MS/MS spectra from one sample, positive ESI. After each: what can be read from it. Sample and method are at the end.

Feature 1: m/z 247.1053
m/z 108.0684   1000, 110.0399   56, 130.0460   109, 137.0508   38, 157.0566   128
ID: Formula candidates: C11H14F3N2O+, score 0.34. Elutes at 11.1 min.

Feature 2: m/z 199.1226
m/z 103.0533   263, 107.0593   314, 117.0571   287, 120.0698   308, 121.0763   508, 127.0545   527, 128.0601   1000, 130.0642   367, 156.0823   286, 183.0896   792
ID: Best ion formula, uncertain: C13H15N2+. The call may need more than this one scan. Much of the strong signal is not assigned to this ion. Elutes at 12.3 min.

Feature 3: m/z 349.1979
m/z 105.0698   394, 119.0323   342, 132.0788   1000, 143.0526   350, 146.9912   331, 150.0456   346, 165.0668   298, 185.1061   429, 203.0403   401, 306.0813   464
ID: Fragments with one fitting formula: 105.0698 C8H9+. Elutes at 13.1 min.

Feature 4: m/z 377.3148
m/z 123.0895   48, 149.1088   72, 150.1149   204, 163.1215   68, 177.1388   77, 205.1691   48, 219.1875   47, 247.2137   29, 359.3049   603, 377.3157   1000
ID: Likely formula C23H40N2O2 ([M+H]+, ion C23H41N2O2+). (p = 0.80). Elutes at 14.2 min.
Peak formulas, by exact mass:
m/z 163.1215 C10H15N2+
m/z 177.1388 C11H17N2+
m/z 205.1691 C13H21N2+
m/z 359.3049 C23H39N2O+ (H2O lost)
m/z 377.3157 C23H41N2O2+ (precursor)

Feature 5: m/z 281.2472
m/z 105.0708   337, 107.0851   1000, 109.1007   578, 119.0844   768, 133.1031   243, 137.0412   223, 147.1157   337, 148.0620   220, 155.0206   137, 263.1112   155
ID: Best ion formula, uncertain: C18H33O2+. (p = 0.87). Elutes at 15.9 min.
Peak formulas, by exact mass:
m/z 105.0708 C8H9+
m/z 107.0851 C8H11+
m/z 109.1007 C8H13+
m/z 119.0844 C9H11+
m/z 147.1157 C11H15+

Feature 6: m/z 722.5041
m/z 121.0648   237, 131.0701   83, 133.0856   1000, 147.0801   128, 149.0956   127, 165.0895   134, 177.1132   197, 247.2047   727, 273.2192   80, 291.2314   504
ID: [M+NH4]+ of C37H68O12; a weak lead is CCCCCCCCCc1ccc(OCCOCCOCCOCCOCCOCCOCCOCCOCCOCCOCCO)cc1 or something close to it. Likely class: Phenol ethers. (p = 0.53). Elutes at 18.0 min.
Peak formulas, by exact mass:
m/z 121.0648 C8H9O+
m/z 131.0701 C6H11O3+
m/z 133.0856 C6H13O3+
m/z 147.0801 C10H11O+
m/z 149.0956 C10H13O+
m/z 165.0895 C10H13O2+
m/z 177.1132 C8H17O4+
m/z 247.2047 C17H27O+
m/z 273.2192 C19H29O+
m/z 291.2314 C19H31O2+
Possible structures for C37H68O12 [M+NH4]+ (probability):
39% CCCCCCCCCc1ccc(OCCOCCOCCOCCOCCOCCOCCOCCOCCOCCOCCO)cc1
5% CCCCCCC(C)(C)c1ccc(OCCOCCOCCOCCOCCOCCOCCOCCOCCOCCOCCO)cc1
5% CCC(C)CCC(CC)c1ccc(OCCOCCOCCOCCOCCOCCOCCOCCOCCOCCOCCO)cc1
4% CCCCCC(C)(CC)c1ccc(OCCOCCOCCOCCOCCOCCOCCOCCOCCOCCOCCO)cc1
47% other

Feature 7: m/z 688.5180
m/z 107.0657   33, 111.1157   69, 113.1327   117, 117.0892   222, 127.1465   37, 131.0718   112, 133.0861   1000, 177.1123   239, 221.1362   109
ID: Fragments with one fitting formula: 113.1327 C8H17+, 111.1157 C8H15+. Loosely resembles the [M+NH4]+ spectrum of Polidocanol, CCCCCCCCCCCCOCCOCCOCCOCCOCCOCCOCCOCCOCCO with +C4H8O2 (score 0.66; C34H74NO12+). Elutes at 18.9 min.

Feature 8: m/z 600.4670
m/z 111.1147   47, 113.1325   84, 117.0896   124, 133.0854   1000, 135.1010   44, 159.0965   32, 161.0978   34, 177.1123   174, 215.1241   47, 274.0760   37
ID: [M+NH4]+ of C30H62O10; probably Polidocanol, CCCCCCCCCCCCOCCOCCOCCOCCOCCOCCOCCOCCOCCO or a near isomer. Likely class: Organooxygen compounds. (p = 0.88). Elutes at 19.1 min.
Peak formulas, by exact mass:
m/z 113.1325 C8H17+
m/z 117.0896 C6H13O2+
m/z 133.0854 C6H13O3+
m/z 135.1010 C6H15O3+
m/z 177.1123 C8H17O4+
Possible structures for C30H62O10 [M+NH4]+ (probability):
88% Polidocanol, CCCCCCCCCCCCOCCOCCOCCOCCOCCOCCOCCOCCOCCO
12% other

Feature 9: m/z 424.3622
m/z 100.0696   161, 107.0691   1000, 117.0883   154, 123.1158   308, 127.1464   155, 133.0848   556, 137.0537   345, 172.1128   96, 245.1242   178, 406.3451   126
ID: [M+NH4]+ of C22H46O6; probably Laureth-5, CCCCCCCCCCCCOCCOCCOCCOCCOCCO or a near isomer. (p = 0.71). Elutes at 19.5 min.
Peak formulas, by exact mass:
m/z 107.0691 C4H11O3+
m/z 123.1158 C9H15+

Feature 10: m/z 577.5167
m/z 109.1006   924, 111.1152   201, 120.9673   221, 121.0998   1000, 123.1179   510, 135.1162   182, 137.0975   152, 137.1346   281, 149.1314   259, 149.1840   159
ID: Best ion formula, uncertain: C37H69O4+. (p = 0.55). Elutes at 19.9 min.
Peak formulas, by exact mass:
m/z 109.1006 C8H13+
m/z 121.0998 C9H13+
m/z 123.1179 C9H15+
m/z 135.1162 C10H15+
m/z 149.1314 C11H17+

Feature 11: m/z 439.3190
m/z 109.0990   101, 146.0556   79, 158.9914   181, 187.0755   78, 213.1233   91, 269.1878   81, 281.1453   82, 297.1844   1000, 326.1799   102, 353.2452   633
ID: Best ion formula, uncertain: C29H43O3+. A better scan would help confirm this. (p = 0.82). Elutes at 20.8 min.
Peak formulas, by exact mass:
m/z 187.0755 C12H11O2+
m/z 269.1878 C19H25O+
m/z 297.1844 C20H25O2+
m/z 353.2452 C24H33O2+ (C5H10O lost)

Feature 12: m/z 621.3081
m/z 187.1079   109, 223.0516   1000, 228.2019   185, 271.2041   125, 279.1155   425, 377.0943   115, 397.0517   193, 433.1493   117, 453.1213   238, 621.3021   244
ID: Likely formula C33H50O7P2 ([M+H]+, ion C33H51O7P2+). A better scan would help confirm this. (p = 0.89). Elutes at 22.5 min.
Peak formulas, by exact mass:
m/z 223.0516 C11H12O3P+
m/z 271.2041 C19H27O+
m/z 453.1213 C21H27O7P2+
m/z 621.3021 C33H51O7P2+ (precursor)
Possible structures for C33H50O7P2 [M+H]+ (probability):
29% CC(C)(C)c1ccc(OP2OCC3(CO2)COP(=O)(Oc2ccc(C(C)(C)C)cc2C(C)(C)C)OC3)c(C(C)(C)C)c1
3% CC(C)(C)c1ccc(OP2(=O)OCC3(CO2)COP(=O)(c2ccc(C(C)(C)C)cc2C(C)(C)C)OC3)c(C(C)(C)C)c1 (in silico)
68% other

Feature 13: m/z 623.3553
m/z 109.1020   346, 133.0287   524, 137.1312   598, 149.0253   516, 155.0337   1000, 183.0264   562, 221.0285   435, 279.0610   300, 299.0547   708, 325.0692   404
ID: Fragments with one fitting formula: 109.1020 C8H13+. Elutes at 22.6 min.

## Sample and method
Species named by the depositors: Environmental
Instrument: Agilent 6545 LC/Q-TOF
Study design: Ex vivo communities derived from human microbiome samples were incubated with a range of drugs to study microbial drug metabolism. Runs cover drug incubations in several donor communities and in GAM medium with each drug.
This injection: treatment: Flutamide; medium: GAM medium
Dataset: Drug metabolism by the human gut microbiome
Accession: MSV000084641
